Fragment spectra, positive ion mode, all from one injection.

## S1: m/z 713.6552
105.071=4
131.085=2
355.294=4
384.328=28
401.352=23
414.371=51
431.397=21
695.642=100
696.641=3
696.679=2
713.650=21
Tentative composition C46H85N2O3+. Retention time: 10.9 min.
Annotated peaks: 713.650 = precursor | 695.642 = C46H83N2O2+ | 431.397 = C28H51N2O+ | 414.371 = C28H48NO+ | 401.352 = C26H45N2O+ | 384.328 = C26H42NO+ | 105.071 = C8H9+

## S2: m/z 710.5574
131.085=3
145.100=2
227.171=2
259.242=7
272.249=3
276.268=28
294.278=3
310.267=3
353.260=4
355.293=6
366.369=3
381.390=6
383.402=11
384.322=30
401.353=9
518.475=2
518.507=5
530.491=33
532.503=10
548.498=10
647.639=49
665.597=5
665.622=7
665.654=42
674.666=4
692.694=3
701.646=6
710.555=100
The ion is C41H76NO8+. Retention time: 10.7 min.

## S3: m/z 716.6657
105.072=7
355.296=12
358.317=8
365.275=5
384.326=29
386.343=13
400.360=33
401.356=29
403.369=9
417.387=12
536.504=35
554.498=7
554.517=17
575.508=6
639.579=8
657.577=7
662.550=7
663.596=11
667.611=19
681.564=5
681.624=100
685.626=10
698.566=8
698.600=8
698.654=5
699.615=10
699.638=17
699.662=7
Losses from the precursor: NH3 to 699.638. Candidate ion formulas, none certain: C45H86N3O3+ (score 0.59, explains 82%). The first would be C45H85N3O3 as [M+H]+. If C45H86N3O3+: fragments: 699.638 C45H83N2O3+, 698.654 C45H84N3O2+, 685.626 C44H81N2O3+, 681.624 C45H81N2O2+, 667.611 C44H79N2O2+, 639.579 C42H75N2O2+, 536.504 C34H66NO3+, 417.387 C27H49N2O+, 403.369 C26H47N2O+, 401.356 C26H45N2O+, 400.360 C27H46NO+, 386.343 C26H44NO+, 384.326 C26H42NO+, 355.296 C20H39N2O3+, 105.072 C8H9+. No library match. Retention time: 10.7 min.

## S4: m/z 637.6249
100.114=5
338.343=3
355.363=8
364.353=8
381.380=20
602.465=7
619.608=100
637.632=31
The ion is C40H81N2O3+. A better scan would help confirm this. Retention time: 10.9 min.

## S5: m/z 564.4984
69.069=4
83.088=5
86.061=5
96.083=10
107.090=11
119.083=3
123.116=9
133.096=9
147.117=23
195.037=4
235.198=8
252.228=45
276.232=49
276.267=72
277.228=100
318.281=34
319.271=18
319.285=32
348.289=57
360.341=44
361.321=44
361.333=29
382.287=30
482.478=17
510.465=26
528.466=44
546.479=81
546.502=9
The ion is C35H66NO4+. A better scan would help confirm this. Retention time: 10.7 min.
Annotated peaks: 510.465 = C35H60NO+ | 361.333 = C21H45O4+ | 348.289 = C22H38NO2+ | 319.285 = C18H39O4+ | 318.281 = C21H36NO+ | 276.267 = C19H34N+ | 276.232 = C18H30NO+ | 147.117 = C11H15+ | 123.116 = C9H15+ | 86.061 = C4H8NO+ | 69.069 = C5H9+

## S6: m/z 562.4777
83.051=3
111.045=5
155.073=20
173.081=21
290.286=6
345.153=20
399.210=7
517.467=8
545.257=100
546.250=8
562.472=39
Tentative composition C33H65NNaO4+. This ion alone may not settle the call. Retention time: 10.8 min.

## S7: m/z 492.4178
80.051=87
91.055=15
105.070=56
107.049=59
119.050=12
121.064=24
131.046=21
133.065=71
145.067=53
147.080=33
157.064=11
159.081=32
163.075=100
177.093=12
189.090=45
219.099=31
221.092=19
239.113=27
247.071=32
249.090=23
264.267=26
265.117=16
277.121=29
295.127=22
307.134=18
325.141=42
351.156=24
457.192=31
Low-mass fragments fit 105.070 C8H9+, 91.055 C7H7+, 80.051 C5H6N+. Possible markers: 91.055 (benzyl or tropylium). Formula: undetermined. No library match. Retention time: 10.8 min.

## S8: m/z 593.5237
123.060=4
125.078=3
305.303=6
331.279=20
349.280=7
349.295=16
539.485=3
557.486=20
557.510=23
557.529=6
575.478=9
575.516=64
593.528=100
Tentative composition C36H69N2O4+. This ion alone may not settle the call. Retention time: 10.8 min.
Annotated peaks: 593.528 = precursor | 575.516 = C36H67N2O3+

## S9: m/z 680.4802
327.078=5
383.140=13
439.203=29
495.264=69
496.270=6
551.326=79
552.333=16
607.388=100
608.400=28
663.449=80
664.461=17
[M+NH4]+ of C42H63O4P, probably Tris(2,4-di-tert-butylphenyl)phosphate, CC(C)(C)c1ccc(OP(=O)(Oc2ccc(C(C)(C)C)cc2C(C)(C)C)Oc2ccc(C(C)(C)C)cc2C(C)(C)C)c(C(C)(C)C)c1. Likely class: Organic phosphoric acids and derivatives. Retention time: 10.9 min.
Possible structures for C42H63O4P [M+NH4]+ (probability): Tris(2,4-di-tert-butylphenyl)phosphate, CC(C)(C)c1ccc(OP(=O)(Oc2ccc(C(C)(C)C)cc2C(C)(C)C)Oc2ccc(C(C)(C)C)cc2C(C)(C)C)c(C(C)(C)C)c1: 71% | tris(3,5-ditert-butylphenyl) phosphate, CC(C)(C)c1cc(OP(=O)(Oc2cc(C(C)(C)C)cc(C(C)(C)C)c2)Oc2cc(C(C)(C)C)cc(C(C)(C)C)c2)cc(C(C)(C)C)c1: 4% | none of these: 25%
Annotated peaks: 663.449 = C42H64O4P+ | 607.388 = C38H56O4P+ | 551.326 = C34H48O4P+ | 495.264 = C30H40O4P+ | 439.203 = C26H32O4P+ | 383.140 = C22H24O4P+

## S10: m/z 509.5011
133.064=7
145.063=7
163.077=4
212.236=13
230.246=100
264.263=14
Candidate ion formulas, none certain: C32H65N2O2+ (score 0.18, explains 77%). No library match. Retention time: 10.8 min.

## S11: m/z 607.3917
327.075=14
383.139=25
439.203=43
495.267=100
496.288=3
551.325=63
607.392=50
Ion C38H56O4P+, likely [M+H]+ of C38H55O4P; structure open. Likely class: Organic phosphoric acids and derivatives. Retention time: 10.9 min.
Possible structures for C38H55O4P [M+H]+ (probability): CC(C)(C)c1ccc(OP(=O)(Oc2ccc(C(C)(C)C)cc2C(C)(C)C)Oc2ccc(C(C)(C)C)cc2C(C)(C)C)cc1 (in silico): 16% | (2-tert-butylphenyl) bis(2,4-ditert-butylphenyl) phosphate, CC(C)(C)c1ccc(OP(=O)(Oc2ccccc2C(C)(C)C)Oc2ccc(C(C)(C)C)cc2C(C)(C)C)c(C(C)(C)C)c1: 4% | none of these: 80%
Annotated peaks: 607.392 = precursor | 551.325 = C34H48O4P+ | 495.267 = C30H40O4P+ | 439.203 = C26H32O4P+ | 383.139 = C22H24O4P+

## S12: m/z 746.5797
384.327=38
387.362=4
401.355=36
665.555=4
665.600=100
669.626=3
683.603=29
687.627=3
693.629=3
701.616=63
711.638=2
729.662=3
Tentative composition C41H80NO10+. This ion alone may not settle the call. Retention time: 10.8 min.

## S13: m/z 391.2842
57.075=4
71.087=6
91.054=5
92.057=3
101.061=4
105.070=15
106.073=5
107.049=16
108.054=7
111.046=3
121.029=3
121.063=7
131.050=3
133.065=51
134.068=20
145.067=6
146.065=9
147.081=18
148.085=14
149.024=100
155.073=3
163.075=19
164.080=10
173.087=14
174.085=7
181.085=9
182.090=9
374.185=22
Tentative composition C24H39O4+. Likely class: Benzene and substituted derivatives. Retention time: 10.7 min.
Possible structures for C24H38O4 [M+H]+ (probability): bis(4-ethylhexyl) benzene-1,2-dicarboxylate, CCC(CC)CCCOC(=O)c1ccccc1C(=O)OCCCC(CC)CC: 4% | Di-n-2-propylpentylphthalate, CCCC(CCC)COC(=O)c1ccccc1C(=O)OCC(CCC)CCC: 4% | Dioctyl Phthalate, CCCCCCCCOC(=O)c1ccccc1C(=O)OCCCCCCCC: 4% | none of these: 88%
Annotated peaks: 181.085 = C10H13O3+ | 163.075 = C10H11O2+ | 149.024 = C8H5O3+ | 147.081 = C10H11O+ | 133.065 = C9H9O+ | 107.049 = C7H7O+ | 105.070 = C8H9+ | 91.054 = C7H7+

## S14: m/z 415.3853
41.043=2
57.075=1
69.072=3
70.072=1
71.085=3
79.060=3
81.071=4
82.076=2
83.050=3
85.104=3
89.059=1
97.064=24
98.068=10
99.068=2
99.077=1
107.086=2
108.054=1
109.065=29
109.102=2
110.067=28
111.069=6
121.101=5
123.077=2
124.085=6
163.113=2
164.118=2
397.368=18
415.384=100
Low-mass fragments fit 109.102 C8H13+, 107.086 C8H11+, 81.071 C6H9+, 71.085 C5H11+. Formula: undetermined. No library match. Retention time: 10.8 min.

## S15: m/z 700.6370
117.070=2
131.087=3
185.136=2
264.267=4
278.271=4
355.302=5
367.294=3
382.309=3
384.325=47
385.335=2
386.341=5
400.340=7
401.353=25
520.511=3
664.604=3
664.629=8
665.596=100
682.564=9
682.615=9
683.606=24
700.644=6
Tentative composition C42H84NO6+. What was isolated is the M+2 isotope of that ion. Retention time: 10.9 min.

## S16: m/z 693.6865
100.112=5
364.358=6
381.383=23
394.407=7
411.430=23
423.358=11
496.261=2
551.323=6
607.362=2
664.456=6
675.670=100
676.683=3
Tentative composition C44H89N2O3+. A better scan would help confirm this. Retention time: 10.9 min.

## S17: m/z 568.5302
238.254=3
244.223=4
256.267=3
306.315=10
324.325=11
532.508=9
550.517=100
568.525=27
A weak lead: Cer 35:1;O3, C35H69NO4, [M+H]+. Retention time: 10.8 min.
Annotated peaks: 568.525 = precursor | 550.517 = C35H68NO3+ | 532.508 = C35H66NO2+ | 324.325 = C21H42NO+ | 306.315 = C21H40N+

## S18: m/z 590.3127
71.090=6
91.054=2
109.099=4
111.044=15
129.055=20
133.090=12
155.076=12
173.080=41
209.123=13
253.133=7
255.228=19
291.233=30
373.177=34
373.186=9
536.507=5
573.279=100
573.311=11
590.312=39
Tentative composition C28H48NO12+. A better scan would help confirm this. Retention time: 10.9 min.
Annotated peaks: 590.312 = precursor | 373.186 = C18H29O8+ | 291.233 = C19H31O2+ | 173.080 = C8H13O4+ | 129.055 = C6H9O3+ | 111.044 = C6H7O2+

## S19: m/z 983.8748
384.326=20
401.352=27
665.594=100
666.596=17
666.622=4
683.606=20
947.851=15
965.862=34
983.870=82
Losses from the precursor: H2O to 965.862, 2 H2O to 947.851. Formula: undetermined. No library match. Retention time: 10.8 min.

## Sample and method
Mass spectrometer: TripleTOF 5600
Run type: pooled QC
Method: positive mode, TripleTOF 5600
Dataset: Nitrogen deposition soil samples
Tags: untargeted soil metabolomics
MassIVE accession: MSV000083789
